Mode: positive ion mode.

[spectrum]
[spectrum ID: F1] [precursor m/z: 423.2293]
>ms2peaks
* 119.0498|6 C8H7O+
* 132.1029|6 C6H14NO2+
* 136.0765|100 C8H10NO+
* 137.0797|8
* 147.0454|6 C9H7O2+
* 181.0987|21 C9H13N2O2+
* 197.1306|7
* 202.0884|5 C12H12NO2+
* 242.1526|15
* 243.1372|8 C16H19O2+
ID: Best ion formula, uncertain: C20H31N4O6+. A better scan would help confirm this. tR 174 s.
Candidates for C20H30N4O6 [M+H]+, with the chance of each: 22% Tyr-Gln-Leu, CC(C)CC(NC(=O)C(CCC(N)=O)NC(=O)C(N)Cc1ccc(O)cc1)C(=O)O; 7% Tyr-Gln-Ile, CCC(C)C(NC(=O)C(CCC(N)=O)NC(=O)C(N)Cc1ccc(O)cc1)C(=O)O; 71% other

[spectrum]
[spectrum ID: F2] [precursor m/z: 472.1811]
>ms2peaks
* 84.0448|6 C4H6NO+
* 112.0400|12 C5H6NO2+
* 129.0671|4 C5H9N2O2+
* 130.0508|100 C5H8NO3+
* 131.0531|7
* 163.0769|25
* 164.0836|14
* 167.0178|28
* 177.0341|9
* 197.0652|81
* 198.0687|11
* 199.0631|4 C6H15O5S+
* 223.0813|23
* 240.1077|40
* 241.1115|6
* 251.0767|9 C9H15O8+
* 306.1200|8 C12H20NO8+
* 343.1373|19 C16H23O8+
* 397.1486|15
ID: Ion C20H30N3O8S+, likely [M+H]+ of C20H29N3O8S; structure open. Likely class: Carboxylic acids and derivatives. A better scan would help confirm this. tR 211 s.
Candidates for C20H29N3O8S [M+H]+, with the chance of each: 10% CC(C)(C)c1cc(O)c(SCC(NC(=O)CCC(N)C(=O)O)C(=O)NCC(=O)O)cc1O; 90% other

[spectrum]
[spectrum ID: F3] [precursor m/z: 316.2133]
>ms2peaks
* 72.0836|5
* 81.0699|9 C6H9+
* 84.0805|15 C5H10N+
* 86.0950|7 C5H12N+
* 102.0903|100 C5H12NO+
* 103.0951|7
* 114.0919|7 C6H12NO+
* 115.0373|13 C5H7O3+
* 123.1153|29 C9H15+
* 128.1075|17 C7H14NO+
* 129.1044|15
* 149.0607|9 C9H9O2+
* 159.1131|61
* 316.2133|20 precursor
ID: Ion C16H30NO5+, likely [M+H]+ of C16H29NO5; structure open. A better scan would help confirm this. tR 146 s.
Candidates for C16H29NO5 [M+H]+, with the chance of each: 9% COC(=O)CCC(=O)OCCN1C(C)(C)CC(O)CC1(C)C; 3% CC1(C)CC(OC(=O)CCCC(=O)O)CC(C)(C)N1CCO (in silico); 88% other

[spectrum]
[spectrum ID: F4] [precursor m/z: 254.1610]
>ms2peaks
* 98.0593|6 C5H8NO+
* 125.0701|17 C6H9N2O+
* 167.1175|25 C9H15N2O+ (C2H5N3O lost)
* 195.1125|100 C10H15N2O2+ (CH5N3 lost)
* 196.1152|8
* 254.1604|10 precursor
ID: [M+H]+ of C11H19N5O2; a weak lead is Verpacamide A, NC(N)=NCCCC1NC(=O)C2CCCN2C1=O or something close to it. tR 24 s.
Candidates for C11H19N5O2 [M+H]+, with the chance of each: 68% Verpacamide A, NC(N)=NCCCC1NC(=O)C2CCCN2C1=O; 32% other

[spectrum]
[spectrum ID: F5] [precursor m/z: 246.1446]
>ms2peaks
* 84.0425|5 C4H6NO+
* 84.0790|9 C5H10N+
* 86.0957|15 C5H12N+
* 87.0543|4 C3H7N2O+
* 98.0234|12 C4H4NO2+
* 110.0232|57 C5H4NO2+
* 110.0703|8 C5H8N3+
* 113.1063|60 C6H13N2+
* 116.0699|5 C5H10NO2+
* 124.0401|18 C6H6NO2+
* 130.0850|6 C6H12NO2+
* 138.0908|5 C8H12NO+
* 141.1018|100 C7H13N2O+
* 142.1064|9
* 155.1152|8
* 166.0863|30 C9H12NO2+ (CH8N2O2 lost)
* 167.0892|6
* 187.1064|9 C8H15N2O3+ (C2H5NO lost)
* 212.0906|9
ID: [M+H]+ of C10H19N3O4; a weak lead is Asn-Leu, CC(C)CC(NC(=O)C(N)CC(N)=O)C(=O)O or something close to it. tR 38 s.
Candidates for C10H19N3O4 [M+H]+, with the chance of each: 65% Asn-Leu, CC(C)CC(NC(=O)C(N)CC(N)=O)C(=O)O; 4% Asparaginyl-Isoleucine, CCC(C)C(NC(=O)C(N)CC(N)=O)C(=O)O; 31% other

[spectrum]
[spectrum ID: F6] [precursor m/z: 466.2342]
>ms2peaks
* 86.0974|24 C5H12N+
* 87.0556|14 C3H7N2O+
* 119.0486|7 C8H7O+
* 120.0812|5 C8H10N+
* 136.0756|27 C8H10NO+
* 143.1180|100 C7H15N2O+
* 144.1191|7
* 165.0554|23 C9H9O3+
* 171.1135|26 C8H15N2O2+
* 172.1149|7
* 182.0820|18 C9H12NO3+
* 191.0817|8 C10H11N2O2+
* 216.0671|43 C12H10NO3+
* 217.0691|4
* 233.0938|4
* 237.0897|36
* 238.0918|5
* 250.1220|6 C17H16NO+
* 261.0880|4
* 262.0727|38 C13H12NO5+
* 263.0762|8
* 278.1127|4
* 279.1003|23
* 280.1059|5
* 285.1638|6 C10H25N2O7+
* 286.1427|11
* 296.1274|13
ID: Ion C21H32N5O7+, likely [M+H]+ of C21H31N5O7; structure open. Likely class: Polypeptides. A better scan would help confirm this. tR 163 s.
Candidates for C21H31N5O7 [M+H]+, with the chance of each: 12% CC(C)CC(NC(=O)CN)C(=O)NC(CC(N)=O)C(=O)NC(Cc1ccc(O)cc1)C(=O)O (in silico); 88% other

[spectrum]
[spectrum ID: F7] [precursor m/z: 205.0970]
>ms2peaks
* 91.0536|5 C7H7+
* 115.0534|21 C9H7+ (C2H6N2O2 lost)
* 116.0552|5
* 117.0580|14
* 118.0644|100 C8H8N+ (*c1c[nH]c2ccccc12)
* 119.0674|5
* 130.0640|21 C9H8N+ indolylmethyl (quinolinium)
* 132.0800|37 C9H10N+ (*Cc1c[nH]c2ccccc12)
* 142.0641|27 C10H8N+ (CH5NO2 lost)
* 143.0726|60
* 144.0796|49 C10H10N+ (CH3NO2 lost)
* 146.0594|95 C9H8NO+ (C2H5NO lost)
* 147.0633|6
* 159.0904|17 C10H11N2+ tryptophan immonium
* 160.0745|4 C10H10NO+ (CH3NO lost)
* 170.0594|18 C11H8NO+ (H2O + NH3 lost)
* 188.0703|17 C11H10NO2+ (NH3 lost)
ID: [M+H]+ of C11H12N2O2, probably Tryptophan, NC(Cc1c[nH]c2ccccc12)C(=O)O. tR 57 s.
Candidates for C11H12N2O2 [M+H]+, with the chance of each: 72% Tryptophan, NC(Cc1c[nH]c2ccccc12)C(=O)O; 28% other

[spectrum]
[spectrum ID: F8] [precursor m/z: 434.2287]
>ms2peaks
* 84.0838|5
* 110.0726|15
* 119.0503|5 C8H7O+
* 129.1048|12
* 129.1348|4
* 136.0759|5 C8H10NO+
* 146.1674|11
* 147.0457|100 C9H7O2+
* 204.1055|47
* 221.1342|6 C17H17+
* 263.1427|6 C19H19O+
* 274.1962|4
* 275.1789|29 C21H23+
* 292.2050|50
* 411.2048|4
ID: Best ion formula, uncertain: C22H32N3O6+. This ion alone may not settle the call. tR 188 s.

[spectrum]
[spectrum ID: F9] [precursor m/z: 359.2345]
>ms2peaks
* 84.0452|5 C4H6NO+
* 84.0826|5 C5H10N+
* 86.0973|58 C5H12N+
* 87.0558|5 C3H7N2O+
* 96.0796|4 C6H10N+
* 98.0243|5 C4H4NO2+
* 110.0253|6 C5H4NO2+
* 110.0726|5
* 113.1087|13 C6H13N2+
* 115.0518|5 C4H7N2O2+
* 120.0822|13 C8H10N+
* 129.1036|19 C6H13N2O+
* 132.1035|26 C6H14NO2+
* 138.0938|20
* 141.1043|70
* 155.1198|88 C8H15N2O+
* 156.1219|9
* 166.0883|14
* 171.1143|8 C8H15N2O2+
* 175.0912|4
* 182.1308|5
* 183.1162|46 C14H15+
* 184.1184|5
* 200.1421|100 C14H18N+
* 201.1450|9
* 228.1354|4 C10H18N3O3+
* 228.1607|7 C12H22NO3+
* 231.1292|5
* 245.1902|6
* 255.1733|4 C13H23N2O3+
* 279.1775|5
* 283.1733|6 C13H23N4O3+ (C3H8O2 lost)
* 325.1774|5
ID: Ion C16H31N4O5+, likely [M+H]+ of C16H30N4O5; structure open. tR 185 s.
Candidates for C16H30N4O5 [M+H]+, with the chance of each: 30% Asn-Leu-Leu, CC(C)CC(NC(=O)C(CC(C)C)NC(=O)C(N)CC(N)=O)C(=O)O; 70% other

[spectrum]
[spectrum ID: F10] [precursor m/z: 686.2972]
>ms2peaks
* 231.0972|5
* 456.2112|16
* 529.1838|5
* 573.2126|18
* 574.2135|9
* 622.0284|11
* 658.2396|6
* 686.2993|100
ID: Ion C26H45N7NaO13+, likely [M+Na]+ of C26H45N7O13; structure open. Likely class: Carboxylic acids and derivatives. This ion alone may not settle the call. tR 78 s.

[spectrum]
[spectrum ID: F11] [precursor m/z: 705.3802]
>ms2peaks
* 171.0752|30
* 173.0911|22
* 182.1286|15 C9H16N3O+
* 183.1119|38
* 189.1237|22 C8H17N2O3+
* 200.1395|100 C9H18N3O2+
* 201.1416|14
* 210.1222|22
* 211.1109|17 C15H15O+
* 228.1346|79 C10H18N3O3+
* 242.1145|17
* 254.1160|14
* 272.1252|41
* 290.1352|16
* 290.1721|17
* 311.1713|36
* 312.1554|61
* 329.1848|53
* 343.1592|23
* 353.1844|14
* 361.1721|15
* 381.1783|21
* 398.2028|32
* 416.2154|18
* 464.2184|22
* 478.2549|24
* 481.2415|20
* 482.2233|26
* 499.2535|24
* 517.2608|22
* 553.2628|23
* 570.2893|20
* 588.3013|27
* 687.3674|51 C29H51N8O11+ (H2O lost)
* 688.3688|22
* 705.3796|99 precursor
ID: Ion C29H53N8O12+, likely [M+H]+ of C29H52N8O12; structure open. tR 139 s.

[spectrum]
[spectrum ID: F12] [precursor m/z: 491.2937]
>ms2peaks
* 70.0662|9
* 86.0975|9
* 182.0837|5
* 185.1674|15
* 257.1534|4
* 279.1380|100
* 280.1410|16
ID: Ion C25H39N4O6+, likely [M+H]+ of C25H38N4O6; structure open. Much of the strong signal is not assigned to this ion. tR 184 s.

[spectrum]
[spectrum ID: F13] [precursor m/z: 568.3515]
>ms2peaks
* 169.1347|11 C9H17N2O+
* 197.1305|11
* 198.1262|11 C14H16N+
* 226.1198|40 C10H16N3O3+
* 227.1222|7
* 240.1367|5
* 244.1311|4
* 257.1607|6 C11H21N4O3+
* 258.1490|20
* 275.1743|15
* 323.1986|4 C17H27N2O4+
* 324.2031|4
* 337.1908|8 C16H25N4O4+
* 354.2170|4 C16H28N5O4+
* 372.2288|100 C21H30N3O3+
* 373.2284|22
* 568.3559|30
ID: Likely CC(C)C(NC(=O)C1CCCN1)C(=O)N1CCCC1C(=O)NC(CCC(N)=O)C(=O)NC(CCCCN)C(=O)O or a close isomer (C26H45N7O7, [M+H]+). tR 166 s.
Candidates for C26H45N7O7 [M+H]+, with the chance of each: 73% CC(C)C(NC(=O)C1CCCN1)C(=O)N1CCCC1C(=O)NC(CCC(N)=O)C(=O)NC(CCCCN)C(=O)O; 27% other

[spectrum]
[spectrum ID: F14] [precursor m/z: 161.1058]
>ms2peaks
* 91.0536|5 C7H7+ (C3H6N2 lost)
* 115.0525|18 C9H7+ (CH6N2 lost)
* 116.0584|6
* 117.0587|17
* 128.0517|8
* 142.0664|6
* 143.0736|64
* 144.0803|100 C10H10N+ (NH3 lost)
* 145.0833|8
* 155.0603|15
ID: [M+H]+ of C10H12N2, probably Tryptamine, NCCc1c[nH]c2ccccc12. tR 81 s.
Candidates for C10H12N2 [M+H]+, with the chance of each: 82% Tryptamine, NCCc1c[nH]c2ccccc12; 18% other

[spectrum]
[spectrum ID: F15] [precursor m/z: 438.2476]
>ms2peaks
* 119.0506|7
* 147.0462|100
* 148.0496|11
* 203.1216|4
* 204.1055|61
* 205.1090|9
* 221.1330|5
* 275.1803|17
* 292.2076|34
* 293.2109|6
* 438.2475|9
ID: The ion is C21H33N4O6+. The selected precursor is its M+1 isotope peak. tR 198 s.

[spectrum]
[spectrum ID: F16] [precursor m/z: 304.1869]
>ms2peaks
* 74.0600|48 C3H8NO+
* 83.0603|12 C4H7N2+
* 86.0958|40 C5H12N+
* 100.0750|78 C5H10NO+
* 101.0749|8
* 110.0599|49 C6H8NO+
* 112.0372|6
* 112.1105|5 C7H14N+
* 124.1096|6
* 127.0857|37 C6H11N2O+
* 132.1011|82 C6H14NO2+
* 141.1385|25 C8H17N2+
* 145.0955|100 C6H13N2O2+
* 146.1014|7
* 155.0802|13 C7H11N2O2+
* 158.1193|5 C8H16NO2+
* 169.1310|32
* 173.0924|21 C7H13N2O3+
* 187.1436|37 C9H19N2O2+
* 197.1282|35 C10H17N2O2+
* 215.1364|25
* 233.1496|50 C10H21N2O4+ (C3H5NO lost)
* 234.1525|4
* 243.1331|11 C11H19N2O4+ (C2H7NO lost)
ID: Best ion formula, uncertain: C13H26N3O5+. A better scan would help confirm this. tR 69 s.
Candidates for C13H25N3O5 [M+H]+, with the chance of each: 8% Ala-Thr-Leu, CC(C)CC(NC(=O)C(NC(=O)C(C)N)C(C)O)C(=O)O; 3% Ala-Thr-Ile, CCC(C)C(NC(=O)C(NC(=O)C(C)N)C(C)O)C(=O)O; 89% other

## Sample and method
Sample origin: Mus musculus
MS platform: impact
Preparation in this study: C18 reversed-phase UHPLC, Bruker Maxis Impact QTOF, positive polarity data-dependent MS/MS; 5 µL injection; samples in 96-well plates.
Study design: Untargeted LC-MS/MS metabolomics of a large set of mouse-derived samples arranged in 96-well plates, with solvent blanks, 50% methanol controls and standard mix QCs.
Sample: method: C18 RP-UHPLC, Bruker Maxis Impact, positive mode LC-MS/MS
